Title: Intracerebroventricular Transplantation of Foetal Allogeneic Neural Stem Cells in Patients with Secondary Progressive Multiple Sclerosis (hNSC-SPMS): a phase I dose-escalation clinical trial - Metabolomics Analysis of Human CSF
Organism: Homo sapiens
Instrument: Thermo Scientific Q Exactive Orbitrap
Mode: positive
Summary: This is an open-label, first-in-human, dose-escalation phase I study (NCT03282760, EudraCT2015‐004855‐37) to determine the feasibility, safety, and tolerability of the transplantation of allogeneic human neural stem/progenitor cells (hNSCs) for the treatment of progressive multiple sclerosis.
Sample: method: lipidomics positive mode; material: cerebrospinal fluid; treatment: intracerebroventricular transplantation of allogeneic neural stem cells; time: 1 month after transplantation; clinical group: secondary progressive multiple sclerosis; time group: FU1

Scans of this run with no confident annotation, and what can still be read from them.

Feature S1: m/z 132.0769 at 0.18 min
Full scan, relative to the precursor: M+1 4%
90.055:100[C3H8NO2+ (loss of CH2N2)] 132.077:72[C4H10N3O2+ (precursor)]
What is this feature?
Likely Creatine, CN(CC(=O)O)C(=N)N (C4H9N3O2, [M+H]+). (p = 0.85).
Structure candidates for C4H9N3O2 [M+H]+, most likely first: Creatine, CN(CC(=O)O)C(=N)N: 85%; none of these: 15%

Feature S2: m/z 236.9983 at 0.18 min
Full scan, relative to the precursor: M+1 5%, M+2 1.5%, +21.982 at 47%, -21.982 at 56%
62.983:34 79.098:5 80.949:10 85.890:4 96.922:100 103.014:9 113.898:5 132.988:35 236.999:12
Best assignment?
Reads as inorganic or metal-containing ion. (p = 0.80)

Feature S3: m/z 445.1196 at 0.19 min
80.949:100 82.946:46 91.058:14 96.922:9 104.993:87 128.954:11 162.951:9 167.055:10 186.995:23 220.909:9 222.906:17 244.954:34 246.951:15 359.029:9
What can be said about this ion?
Best ion formula, uncertain: C20H26KN2O5S+. This scan alone may not settle the call. Much of the strong signal is not assigned to this ion. The spectrum may be mixed.
